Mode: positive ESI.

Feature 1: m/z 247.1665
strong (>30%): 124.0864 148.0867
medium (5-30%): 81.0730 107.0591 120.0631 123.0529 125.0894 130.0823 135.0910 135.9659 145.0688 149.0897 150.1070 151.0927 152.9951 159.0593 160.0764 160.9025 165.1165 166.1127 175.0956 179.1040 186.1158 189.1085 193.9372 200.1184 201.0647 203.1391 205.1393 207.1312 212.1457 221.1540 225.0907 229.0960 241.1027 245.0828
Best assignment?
Ion formula probably C12H19N6+. This scan alone may not settle the call. It comes off at 8.2 min.
Peaks:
  179.1040 C7H11N6+ loss of C5H8
  148.0867 C8H10N3+ loss of C4H9N3
  135.0910 C8H11N2+
  124.0864 C6H10N3+

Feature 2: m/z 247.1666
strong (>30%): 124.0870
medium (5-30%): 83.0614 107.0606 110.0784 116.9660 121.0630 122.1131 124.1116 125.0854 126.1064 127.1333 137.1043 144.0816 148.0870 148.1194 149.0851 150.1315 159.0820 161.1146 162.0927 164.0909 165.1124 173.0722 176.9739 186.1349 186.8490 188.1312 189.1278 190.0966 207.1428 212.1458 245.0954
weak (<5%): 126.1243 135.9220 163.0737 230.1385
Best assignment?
Ion formula probably C12H19N6+. It comes off at 8.7 min.
Peaks:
  190.0966 C8H10N6+•
  148.0870 C8H10N3+ loss of C4H9N3
  124.1116 C8H14N+
  124.0870 C6H10N3+
  107.0606 C6H7N2+

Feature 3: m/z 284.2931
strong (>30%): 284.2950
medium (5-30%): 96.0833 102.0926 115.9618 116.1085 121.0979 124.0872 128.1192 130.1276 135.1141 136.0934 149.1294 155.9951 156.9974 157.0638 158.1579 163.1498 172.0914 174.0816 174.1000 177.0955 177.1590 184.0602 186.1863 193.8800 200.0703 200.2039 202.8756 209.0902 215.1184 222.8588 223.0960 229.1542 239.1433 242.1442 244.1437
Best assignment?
Ion formula probably C18H38NO+. This scan alone may not settle the call. It comes off at 8.9 min.

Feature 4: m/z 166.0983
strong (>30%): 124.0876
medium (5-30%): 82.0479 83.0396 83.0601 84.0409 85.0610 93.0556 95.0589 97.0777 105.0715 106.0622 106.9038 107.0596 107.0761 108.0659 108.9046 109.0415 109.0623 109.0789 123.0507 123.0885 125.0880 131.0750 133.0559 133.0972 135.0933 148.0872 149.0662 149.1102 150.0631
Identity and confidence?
Ion formula probably C8H12N3O+. This scan alone may not settle the call. It comes off at 8.9 min.

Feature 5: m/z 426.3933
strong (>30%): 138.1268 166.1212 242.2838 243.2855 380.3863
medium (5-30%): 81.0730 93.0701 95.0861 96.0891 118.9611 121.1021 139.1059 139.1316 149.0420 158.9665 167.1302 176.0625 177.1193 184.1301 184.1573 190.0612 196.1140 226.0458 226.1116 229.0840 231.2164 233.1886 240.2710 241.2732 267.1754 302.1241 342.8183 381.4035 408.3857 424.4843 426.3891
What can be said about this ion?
Composition C26H52NO3+; not identified further. It comes off at 9.0 min.

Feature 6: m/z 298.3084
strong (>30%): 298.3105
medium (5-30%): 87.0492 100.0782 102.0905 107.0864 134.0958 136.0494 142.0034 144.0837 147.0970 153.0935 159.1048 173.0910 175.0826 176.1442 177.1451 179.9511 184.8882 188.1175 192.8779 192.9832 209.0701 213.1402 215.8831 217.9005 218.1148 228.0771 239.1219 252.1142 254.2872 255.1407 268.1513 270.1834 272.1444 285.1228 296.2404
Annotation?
Ion formula probably C19H40NO+. This scan alone may not settle the call. It comes off at 9.1 min.

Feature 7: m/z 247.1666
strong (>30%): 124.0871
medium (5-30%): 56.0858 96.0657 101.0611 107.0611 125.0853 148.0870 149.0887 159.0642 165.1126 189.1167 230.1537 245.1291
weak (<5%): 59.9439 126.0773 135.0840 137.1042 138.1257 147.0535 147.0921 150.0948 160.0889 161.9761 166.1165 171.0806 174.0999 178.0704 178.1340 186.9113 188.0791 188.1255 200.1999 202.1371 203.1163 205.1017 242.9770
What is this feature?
Composition C12H19N6+; not identified further. This scan alone may not settle the call. It comes off at 9.3 min.
Peaks:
  178.1340 C10H16N3+ loss of C2H3N3
  165.1126 C8H13N4+ loss of C4H6N2
  148.0870 C8H10N3+ loss of C4H9N3
  124.0871 C6H10N3+
  107.0611 C6H7N2+

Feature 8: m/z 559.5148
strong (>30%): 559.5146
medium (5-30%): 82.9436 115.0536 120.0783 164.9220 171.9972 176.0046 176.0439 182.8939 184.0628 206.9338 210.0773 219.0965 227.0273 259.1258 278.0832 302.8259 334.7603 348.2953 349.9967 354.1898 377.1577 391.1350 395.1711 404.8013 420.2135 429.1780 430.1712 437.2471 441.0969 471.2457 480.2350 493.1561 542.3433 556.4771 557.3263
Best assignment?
Ion formula probably C34H68N2NaO2+. This ion alone may not settle the call. It comes off at 9.4 min.

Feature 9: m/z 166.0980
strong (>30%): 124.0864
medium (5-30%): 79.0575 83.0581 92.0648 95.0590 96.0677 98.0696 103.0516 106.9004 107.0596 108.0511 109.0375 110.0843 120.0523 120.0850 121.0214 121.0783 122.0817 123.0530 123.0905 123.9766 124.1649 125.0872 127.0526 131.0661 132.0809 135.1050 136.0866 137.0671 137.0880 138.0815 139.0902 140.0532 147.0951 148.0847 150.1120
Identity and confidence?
Ion C8H12N3O+, likely [M+H]+ of C8H11N3O; structure open. This scan alone may not settle the call. It comes off at 9.4 min.
Peaks:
  136.0866 C7H10N3+ loss of CH2O
  124.0864 C6H10N3+ loss of C2H2O
  107.0596 C6H7N2+ loss of C2H5NO

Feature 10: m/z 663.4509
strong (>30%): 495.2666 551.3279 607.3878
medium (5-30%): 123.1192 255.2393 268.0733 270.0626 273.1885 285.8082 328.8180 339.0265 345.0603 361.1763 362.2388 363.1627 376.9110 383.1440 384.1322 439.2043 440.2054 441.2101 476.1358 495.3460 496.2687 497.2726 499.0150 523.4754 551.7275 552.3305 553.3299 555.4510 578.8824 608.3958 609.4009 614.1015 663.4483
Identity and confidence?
Composition C42H64O4P+; not identified further. This scan alone may not settle the call. It comes off at 9.5 min.

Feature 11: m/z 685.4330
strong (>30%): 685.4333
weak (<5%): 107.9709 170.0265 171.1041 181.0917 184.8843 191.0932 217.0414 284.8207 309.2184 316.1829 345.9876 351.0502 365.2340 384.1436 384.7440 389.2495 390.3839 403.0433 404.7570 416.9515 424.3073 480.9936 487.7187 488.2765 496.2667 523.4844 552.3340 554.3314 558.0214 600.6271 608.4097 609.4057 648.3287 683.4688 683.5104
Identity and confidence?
Ion formula probably C42H63NaO4P+. This ion alone may not settle the call. It comes off at 9.5 min.

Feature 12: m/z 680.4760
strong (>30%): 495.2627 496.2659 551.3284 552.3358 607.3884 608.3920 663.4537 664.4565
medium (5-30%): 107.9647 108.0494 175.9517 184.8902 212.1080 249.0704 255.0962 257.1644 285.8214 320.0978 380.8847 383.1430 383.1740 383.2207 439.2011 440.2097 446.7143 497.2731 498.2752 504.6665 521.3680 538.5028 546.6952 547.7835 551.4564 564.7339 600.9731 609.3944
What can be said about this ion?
[M+NH4]+ of C42H63O4P, probably Tris(2,4-di-tert-butylphenyl)phosphate, CC(C)(C)c1ccc(OP(=O)(Oc2ccc(C(C)(C)C)cc2C(C)(C)C)Oc2ccc(C(C)(C)C)cc2C(C)(C)C)c(C(C)(C)C)c1. This scan alone may not settle the call. It comes off at 9.5 min.
Peaks:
  663.4537 C42H64O4P+ loss of NH3
  607.3884 C38H56O4P+ loss of C4H11N
  552.3358 C34H49O4P+•
  551.3284 C34H48O4P+
  498.2752 C29H41NO4P+
  439.2011 C26H32O4P+
  212.1080 C14H14NO+
Ranked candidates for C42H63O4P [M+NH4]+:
  Tris(2,4-di-tert-butylphenyl)phosphate, CC(C)(C)c1ccc(OP(=O)(Oc2ccc(C(C)(C)C)cc2C(C)(C)C)Oc2ccc(C(C)(C)C)cc2C(C)(C)C)c(C(C)(C)C)c1, p=71%
  not listed, p=29%

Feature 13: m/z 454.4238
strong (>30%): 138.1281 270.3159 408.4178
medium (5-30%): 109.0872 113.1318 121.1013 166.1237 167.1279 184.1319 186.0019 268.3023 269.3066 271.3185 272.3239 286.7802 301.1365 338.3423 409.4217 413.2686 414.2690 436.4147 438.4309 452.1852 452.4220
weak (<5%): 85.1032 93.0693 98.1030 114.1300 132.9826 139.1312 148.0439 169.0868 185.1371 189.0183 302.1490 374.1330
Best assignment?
Tentatively 10-(octadecylamino)-10-oxodecanoic acid, CCCCCCCCCCCCCCCCCCNC(=O)CCCCCCCCC(=O)O or a related isomer (C28H55NO3, [M+H]+). This scan alone may not settle the call. It comes off at 9.6 min.
Peaks:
  436.4147 C28H54NO2+ loss of H2O
  338.3423 C22H44NO+
  270.3159 C18H40N+
  169.0868 C9H13O3+
  138.1281 C9H16N+
  121.1013 C9H13+
  113.1318 C8H17+
  93.0693 C7H9+
Ranked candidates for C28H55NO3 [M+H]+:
  10-(octadecylamino)-10-oxodecanoic acid, CCCCCCCCCCCCCCCCCCNC(=O)CCCCCCCCC(=O)O, p=66%
  not listed, p=34%

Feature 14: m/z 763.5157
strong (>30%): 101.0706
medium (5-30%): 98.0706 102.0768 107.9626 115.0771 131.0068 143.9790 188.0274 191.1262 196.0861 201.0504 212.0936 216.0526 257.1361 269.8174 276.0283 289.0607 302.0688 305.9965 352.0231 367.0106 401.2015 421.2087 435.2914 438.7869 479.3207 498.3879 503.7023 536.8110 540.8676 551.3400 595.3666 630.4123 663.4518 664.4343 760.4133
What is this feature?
Fragments with one fitting formula: 101.0706 C4H9N2O+, 98.0706 C4H8N3+. No confident formula. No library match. It comes off at 9.6 min.

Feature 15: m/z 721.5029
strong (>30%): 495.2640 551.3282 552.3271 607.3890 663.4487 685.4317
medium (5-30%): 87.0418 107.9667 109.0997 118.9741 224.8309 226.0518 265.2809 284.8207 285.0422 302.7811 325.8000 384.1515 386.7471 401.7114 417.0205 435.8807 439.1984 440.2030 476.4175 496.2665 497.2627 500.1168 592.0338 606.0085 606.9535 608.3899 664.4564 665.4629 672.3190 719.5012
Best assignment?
Ion formula probably C44H70N2O4P+. This ion alone may not settle the call. It comes off at 9.7 min.

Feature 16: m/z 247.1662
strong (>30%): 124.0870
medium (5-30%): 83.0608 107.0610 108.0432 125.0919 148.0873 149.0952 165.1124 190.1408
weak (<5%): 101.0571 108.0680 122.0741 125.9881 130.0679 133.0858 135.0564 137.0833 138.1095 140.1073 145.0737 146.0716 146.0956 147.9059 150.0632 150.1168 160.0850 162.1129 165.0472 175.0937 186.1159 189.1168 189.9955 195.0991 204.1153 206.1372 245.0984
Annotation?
Composition C12H19N6+; not identified further. This scan alone may not settle the call. It comes off at 9.8 min.
Peaks:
  148.0873 C8H10N3+ loss of C4H9N3
  124.0870 C6H10N3+
  107.0610 C6H7N2+
  83.0608 C4H7N2+

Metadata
Species: Rattus norvegicus
Instrument: maXis
This injection: blank or medium control
Study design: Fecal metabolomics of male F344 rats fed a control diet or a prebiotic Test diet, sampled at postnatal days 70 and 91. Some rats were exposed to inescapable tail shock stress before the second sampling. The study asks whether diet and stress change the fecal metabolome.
Material: feces
Method: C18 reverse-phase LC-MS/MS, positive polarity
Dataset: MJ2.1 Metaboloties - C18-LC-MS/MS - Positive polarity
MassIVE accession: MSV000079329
